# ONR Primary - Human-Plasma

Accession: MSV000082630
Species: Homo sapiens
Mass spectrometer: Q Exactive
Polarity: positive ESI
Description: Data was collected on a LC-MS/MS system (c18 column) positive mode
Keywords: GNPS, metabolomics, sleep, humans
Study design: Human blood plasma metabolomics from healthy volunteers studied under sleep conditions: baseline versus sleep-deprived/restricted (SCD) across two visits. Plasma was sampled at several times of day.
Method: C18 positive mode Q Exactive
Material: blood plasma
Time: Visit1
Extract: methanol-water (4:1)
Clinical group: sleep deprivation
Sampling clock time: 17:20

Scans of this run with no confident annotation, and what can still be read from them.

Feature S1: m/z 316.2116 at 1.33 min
DOMINANT, 60-100%:
216.123 [C10H18NO4+], 316.211 [precursor]
MAJOR, 25-60%:
159.066 [C7H11O4+]
MINOR, 5-25%:
115.039 [C5H7O3+], 176.092 [C7H14NO4+]
TRACE, 0-5%:
85.065 [C5H9O+], 99.044, 102.091, 123.117 [C9H15+], 217.126
Interpretation: Tentatively COC(=O)CCC(=O)OCCN1C(C)(C)CC(O)CC1(C)C (C16H29NO5, [M+H]+). Confidence 0.66.
Possible structures for C16H29NO5 [M+H]+ (probability): COC(=O)CCC(=O)OCCN1C(C)(C)CC(O)CC1(C)C: 0.66; C=C(CC(=O)OC)OOCCN1C(C)(C)CC(O)CC1(C)C: 0.06; COC(=O)CCC(=O)OCCN1C(C)(C)CCC(O)C1(C)C: 0.03; other: 0.25

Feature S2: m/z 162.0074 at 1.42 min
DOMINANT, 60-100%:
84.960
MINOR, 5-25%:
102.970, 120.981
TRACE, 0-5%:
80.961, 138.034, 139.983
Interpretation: Likely metal adduct ion. Confidence 0.64.

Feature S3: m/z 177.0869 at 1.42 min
DOMINANT, 60-100%:
102.055 [C4H8NO2+ loss of C2H5NO2]
MAJOR, 25-60%:
56.050 [C3H6N+]
MINOR, 5-25%:
104.038, 108.904, 119.049
TRACE, 0-5%:
50.987
Interpretation: [M+H]+ of C6H12N2O4, probably Ethylenediaminediacetic acid, O=C(O)CNCCNCC(=O)O. Likely class: Carboxylic acids and derivatives. Confidence 0.71.
Possible structures for C6H12N2O4 [M+H]+ (probability): Ethylenediaminediacetic acid, O=C(O)CNCCNCC(=O)O: 0.71; 2-[2-aminoethyl(carboxymethyl)amino]acetic acid, NCCN(CC(=O)O)CC(=O)O: 0.11; other: 0.18

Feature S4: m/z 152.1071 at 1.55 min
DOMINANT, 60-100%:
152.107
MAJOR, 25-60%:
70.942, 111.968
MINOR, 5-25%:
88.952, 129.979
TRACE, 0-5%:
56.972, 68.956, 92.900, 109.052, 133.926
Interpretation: Likely inorganic or metal-containing ion. Confidence 0.80.

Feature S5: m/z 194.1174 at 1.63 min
DOMINANT, 60-100%:
135.044 [C8H7O2+ loss of C3H9N], 194.117 [precursor]
MINOR, 5-25%:
58.066 [C3H8N+]
TRACE, 0-5%:
71.952, 107.049 [C7H7O+ loss of C4H9NO], 136.047
Interpretation: [M]+ of C11H16NO2; a weak lead is (4-carboxyphenyl)methyl-trimethylazanium, C[N+](C)(C)Cc1ccc(C(=O)O)cc1 or something close to it. Confidence 0.52.
Possible structures for C11H16NO2 [M]+ (probability): (4-carboxyphenyl)methyl-trimethylazanium, C[N+](C)(C)Cc1ccc(C(=O)O)cc1: 0.40; (3-carboxyphenyl)methyl-trimethylazanium, C[N+](C)(C)Cc1cccc(C(=O)O)c1: 0.06; other: 0.54

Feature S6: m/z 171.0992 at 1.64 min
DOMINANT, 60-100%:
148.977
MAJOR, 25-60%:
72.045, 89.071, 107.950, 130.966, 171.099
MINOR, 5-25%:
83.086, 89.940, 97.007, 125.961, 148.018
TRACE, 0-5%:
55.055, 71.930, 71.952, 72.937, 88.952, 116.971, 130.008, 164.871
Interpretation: Unknown.

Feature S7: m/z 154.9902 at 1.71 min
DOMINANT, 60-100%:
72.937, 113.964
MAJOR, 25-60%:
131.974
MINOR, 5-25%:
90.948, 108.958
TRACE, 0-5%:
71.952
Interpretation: Likely inorganic or metal-containing ion. Confidence 0.80.

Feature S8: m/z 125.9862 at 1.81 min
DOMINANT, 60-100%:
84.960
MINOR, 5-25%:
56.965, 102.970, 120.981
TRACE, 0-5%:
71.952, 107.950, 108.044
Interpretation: Probably not a sample metabolite as such: calcium adduct ion, CaC3H4NO2+. Confidence 0.65.

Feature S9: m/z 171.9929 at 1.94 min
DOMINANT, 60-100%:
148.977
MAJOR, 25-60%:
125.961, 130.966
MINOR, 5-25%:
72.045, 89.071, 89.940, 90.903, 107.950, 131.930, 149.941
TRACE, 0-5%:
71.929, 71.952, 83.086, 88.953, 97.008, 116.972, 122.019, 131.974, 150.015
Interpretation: Likely inorganic or metal-containing ion. Confidence 0.80.

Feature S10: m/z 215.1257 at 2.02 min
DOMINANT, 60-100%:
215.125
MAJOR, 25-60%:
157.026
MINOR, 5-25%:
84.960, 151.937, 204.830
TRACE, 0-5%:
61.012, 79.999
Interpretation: Likely inorganic or metal-containing ion. This scan alone may not settle the call. Confidence 0.78.

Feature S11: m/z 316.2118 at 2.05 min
DOMINANT, 60-100%:
102.091 [C5H12NO+]
MAJOR, 25-60%:
316.212 [precursor]
MINOR, 5-25%:
123.117 [C9H15+]
TRACE, 0-5%:
62.060 [C2H8NO+], 64.937, 81.070 [C6H9+], 84.081, 86.043, 90.072, 99.987, 115.039, 128.107, 137.060, 216.122, 268.918
Interpretation: Likely formula C16H29NO5 ([M+H]+, ion C16H30NO5+). Likely class: Fatty Acyls. Confidence 0.89.
Possible structures for C16H29NO5 [M+H]+ (probability): COC(=O)CCC(=O)OCCN1C(C)(C)CC(O)CC1(C)C: 0.11; CC1(C)CC(OC(=O)CCCC(=O)O)CC(C)(C)N1CCO (in silico): 0.03; COC(=O)CCC(=O)OC1CC(C)(C)N(CCO)C(C)(C)C1 (in silico): 0.03; other: 0.83

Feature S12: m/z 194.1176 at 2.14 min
DOMINANT, 60-100%:
135.044 [C8H7O2+ loss of C3H9N], 194.117 [precursor]
MINOR, 5-25%:
58.066 [C3H8N+], 71.952
TRACE, 0-5%:
107.049 [C7H7O+ loss of C4H9NO], 111.968, 130.989, 136.047, 138.066
Interpretation: [M]+ of C11H16NO2; a weak lead is (4-carboxyphenyl)methyl-trimethylazanium, C[N+](C)(C)Cc1ccc(C(=O)O)cc1 or something close to it. Confidence 0.52.
Possible structures for C11H16NO2 [M]+ (probability): (4-carboxyphenyl)methyl-trimethylazanium, C[N+](C)(C)Cc1ccc(C(=O)O)cc1: 0.39; (3-carboxyphenyl)methyl-trimethylazanium, C[N+](C)(C)Cc1cccc(C(=O)O)c1: 0.06; other: 0.55

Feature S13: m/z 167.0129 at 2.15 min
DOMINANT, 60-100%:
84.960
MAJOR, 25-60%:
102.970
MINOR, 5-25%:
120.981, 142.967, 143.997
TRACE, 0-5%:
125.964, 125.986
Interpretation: Likely inorganic or metal-containing ion. Confidence 0.80.

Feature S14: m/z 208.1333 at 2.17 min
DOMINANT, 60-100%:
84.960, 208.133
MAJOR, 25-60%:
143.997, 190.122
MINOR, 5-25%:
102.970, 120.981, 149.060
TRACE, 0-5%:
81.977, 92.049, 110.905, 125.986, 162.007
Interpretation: Composition C12H18NO2+; not identified further. This scan alone may not settle the call. Much of the strong signal is not assigned to this ion.

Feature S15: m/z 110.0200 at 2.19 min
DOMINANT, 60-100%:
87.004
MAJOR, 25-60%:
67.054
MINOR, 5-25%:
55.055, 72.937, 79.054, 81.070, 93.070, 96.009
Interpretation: Probably not a sample metabolite as such: magnesium adduct ion, MgC2H4N3O+. This scan alone may not settle the call. Confidence 0.90.

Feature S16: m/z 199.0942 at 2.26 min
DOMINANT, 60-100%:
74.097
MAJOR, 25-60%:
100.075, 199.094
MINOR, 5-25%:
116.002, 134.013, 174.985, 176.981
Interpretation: Unknown.

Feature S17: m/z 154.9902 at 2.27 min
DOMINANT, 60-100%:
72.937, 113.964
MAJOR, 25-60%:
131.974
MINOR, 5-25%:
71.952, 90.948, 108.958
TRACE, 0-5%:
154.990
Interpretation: Likely inorganic or metal-containing ion. Confidence 0.80.

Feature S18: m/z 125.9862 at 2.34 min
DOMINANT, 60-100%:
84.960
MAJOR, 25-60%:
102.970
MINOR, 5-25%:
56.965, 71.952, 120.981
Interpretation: Probably not a sample metabolite as such: calcium adduct ion, CaC3H4NO2+. Confidence 0.65.

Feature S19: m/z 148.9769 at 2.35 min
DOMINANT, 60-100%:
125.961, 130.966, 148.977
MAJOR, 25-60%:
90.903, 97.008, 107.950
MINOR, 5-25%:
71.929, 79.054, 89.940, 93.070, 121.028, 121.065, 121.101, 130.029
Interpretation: Probably not a sample metabolite as such: iron adduct ion, FeC2H7NO3+. Confidence 0.97.
